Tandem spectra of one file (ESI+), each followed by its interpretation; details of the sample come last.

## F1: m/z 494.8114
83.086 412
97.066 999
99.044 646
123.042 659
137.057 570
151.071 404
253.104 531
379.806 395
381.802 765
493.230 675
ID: Small ions: 97.066 C6H9O+, 83.086 C6H11+. RT = 9.2 min

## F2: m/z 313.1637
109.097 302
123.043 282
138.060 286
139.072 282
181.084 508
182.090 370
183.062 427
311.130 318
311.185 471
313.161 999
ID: Best ion formula, uncertain: C14H26NaO6+. This spectrum alone may not be enough to confirm it. RT = 8.9 min

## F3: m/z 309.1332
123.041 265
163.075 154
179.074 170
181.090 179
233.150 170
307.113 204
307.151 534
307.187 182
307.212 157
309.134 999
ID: Best ion formula, uncertain: C16H21O6+. This spectrum alone may not be enough to confirm it. Much of the strong signal is not assigned to this ion. RT = 9.2 min

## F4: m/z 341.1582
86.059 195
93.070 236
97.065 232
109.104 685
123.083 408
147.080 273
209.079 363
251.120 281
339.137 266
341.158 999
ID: Best ion formula, uncertain: C16H22N4NaO3+. This ion alone may not settle the call. RT = 9.1 min

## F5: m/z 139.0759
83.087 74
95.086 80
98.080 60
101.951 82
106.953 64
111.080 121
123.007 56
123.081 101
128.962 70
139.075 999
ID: Ion formula C8H11O2+; adduct and structure open. RT = 9.1 min

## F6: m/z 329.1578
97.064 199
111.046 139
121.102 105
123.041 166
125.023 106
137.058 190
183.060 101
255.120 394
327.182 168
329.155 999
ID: Best ion formula, uncertain: C14H26NaO7+. This ion alone may not settle the call. RT = 9.0 min

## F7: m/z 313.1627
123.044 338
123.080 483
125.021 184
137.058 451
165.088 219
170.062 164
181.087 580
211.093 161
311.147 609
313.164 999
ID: Best ion formula, uncertain: C14H26NaO6+. This spectrum alone may not be enough to confirm it. RT = 9.0 min

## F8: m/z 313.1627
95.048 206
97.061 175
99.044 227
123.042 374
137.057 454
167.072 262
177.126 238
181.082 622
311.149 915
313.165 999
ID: Unassigned. RT = 9.1 min

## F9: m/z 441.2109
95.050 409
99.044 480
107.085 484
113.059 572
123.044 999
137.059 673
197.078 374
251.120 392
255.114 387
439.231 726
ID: Small ions: 107.085 C8H11+, 95.050 C6H7O+. RT = 9.2 min

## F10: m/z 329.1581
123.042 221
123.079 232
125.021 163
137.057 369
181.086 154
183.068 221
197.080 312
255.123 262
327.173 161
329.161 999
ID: Unassigned. RT = 9.0 min

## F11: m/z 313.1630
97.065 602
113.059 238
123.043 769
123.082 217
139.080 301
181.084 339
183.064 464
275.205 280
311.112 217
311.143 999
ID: Unknown. RT = 9.0 min

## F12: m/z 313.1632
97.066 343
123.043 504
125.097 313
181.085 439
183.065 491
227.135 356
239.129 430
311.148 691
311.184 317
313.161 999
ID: Best ion formula, uncertain: C14H26NaO6+. This spectrum alone may not be enough to confirm it. RT = 8.9 min

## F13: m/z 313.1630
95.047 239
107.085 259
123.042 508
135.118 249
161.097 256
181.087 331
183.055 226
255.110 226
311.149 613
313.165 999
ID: Best ion formula, uncertain: C14H26NaO6+. This spectrum alone may not be enough to confirm it. RT = 8.9 min

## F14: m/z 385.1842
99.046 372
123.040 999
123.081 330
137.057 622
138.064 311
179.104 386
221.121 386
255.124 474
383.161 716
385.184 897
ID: Best ion formula, uncertain: C19H29O8+. This scan alone may not settle the call. Much of the strong signal is not assigned to this ion. RT = 8.8 min

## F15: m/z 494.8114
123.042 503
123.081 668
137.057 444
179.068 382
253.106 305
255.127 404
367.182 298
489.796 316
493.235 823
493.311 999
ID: Small ions: 123.081 C8H11O+. RT = 9.2 min

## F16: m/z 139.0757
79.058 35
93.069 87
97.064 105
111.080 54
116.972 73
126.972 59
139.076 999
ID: Ion formula C8H11O2+; adduct and structure open. This scan alone may not settle the call. RT = 9.2 min

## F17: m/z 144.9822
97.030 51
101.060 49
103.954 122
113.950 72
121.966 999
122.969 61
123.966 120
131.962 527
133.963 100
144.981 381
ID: Likely inorganic or metal-containing ion. (p = 0.80). RT = 8.8 min

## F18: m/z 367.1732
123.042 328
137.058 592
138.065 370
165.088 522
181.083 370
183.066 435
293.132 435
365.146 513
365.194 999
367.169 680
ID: No confident match or formula. RT = 8.9 min

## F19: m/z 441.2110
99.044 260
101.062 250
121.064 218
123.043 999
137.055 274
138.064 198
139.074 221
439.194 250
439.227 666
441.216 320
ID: Unknown. RT = 8.8 min

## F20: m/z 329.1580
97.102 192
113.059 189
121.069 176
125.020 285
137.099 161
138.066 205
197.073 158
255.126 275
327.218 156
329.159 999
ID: Best ion formula, uncertain: C14H26NaO7+. This ion alone may not settle the call. RT = 9.0 min

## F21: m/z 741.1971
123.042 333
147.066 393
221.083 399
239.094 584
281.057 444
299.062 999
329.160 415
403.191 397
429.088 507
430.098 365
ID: Likely siloxane background ion. This scan alone may not settle the call. (p = 0.93). RT = 8.8 min

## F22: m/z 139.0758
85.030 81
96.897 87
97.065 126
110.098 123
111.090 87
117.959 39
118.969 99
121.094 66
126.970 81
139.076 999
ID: Likely formula C8H10O2 ([M+H]+, ion C8H11O2+). RT = 9.2 min

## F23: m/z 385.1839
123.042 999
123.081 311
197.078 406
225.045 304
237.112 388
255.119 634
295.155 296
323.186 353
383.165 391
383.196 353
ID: Best ion formula, uncertain: C19H29O8+. This scan alone may not settle the call. Much of the strong signal is not assigned to this ion. RT = 8.8 min

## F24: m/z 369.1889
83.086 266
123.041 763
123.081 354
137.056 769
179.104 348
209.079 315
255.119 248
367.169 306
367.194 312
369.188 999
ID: Small ions: 123.081 C8H11O+, 83.086 C6H11+. RT = 8.9 min

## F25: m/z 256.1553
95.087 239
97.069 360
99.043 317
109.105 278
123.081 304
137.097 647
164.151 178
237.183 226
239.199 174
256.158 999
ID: Small ions: 137.097 C9H13O+, 123.081 C8H11O+, 95.087 C7H11+. RT = 8.9 min

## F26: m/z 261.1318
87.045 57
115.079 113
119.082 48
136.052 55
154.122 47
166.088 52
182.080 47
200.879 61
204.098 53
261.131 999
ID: Small ions: 166.088 C9H12NO2+, 119.082 C4H11N2O2+. RT = 8.9 min

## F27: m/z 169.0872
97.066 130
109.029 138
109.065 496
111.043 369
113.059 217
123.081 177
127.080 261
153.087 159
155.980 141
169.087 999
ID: Ion formula C9H13O3+; adduct and structure open. This scan alone may not settle the call. RT = 8.9 min

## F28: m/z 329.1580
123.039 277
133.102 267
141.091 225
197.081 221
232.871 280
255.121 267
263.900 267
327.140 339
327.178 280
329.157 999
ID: Best ion formula, uncertain: C14H26NaO7+. This ion alone may not settle the call. RT = 8.9 min

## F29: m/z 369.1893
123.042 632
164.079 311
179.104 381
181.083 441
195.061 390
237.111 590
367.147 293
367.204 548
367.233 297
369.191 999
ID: Best ion formula, uncertain: C19H29O7+. This spectrum alone may not be enough to confirm it. Much of the strong signal is not assigned to this ion. RT = 9.2 min

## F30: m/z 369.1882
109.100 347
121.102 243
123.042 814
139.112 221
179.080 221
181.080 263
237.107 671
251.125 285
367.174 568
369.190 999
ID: Small ions: 121.102 C9H13+. RT = 9.1 min

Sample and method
Instrument: maXis
Run type: blank
Method: maXis
Title: UCSF E lenta cultures of 30 isolates
Tags: culture
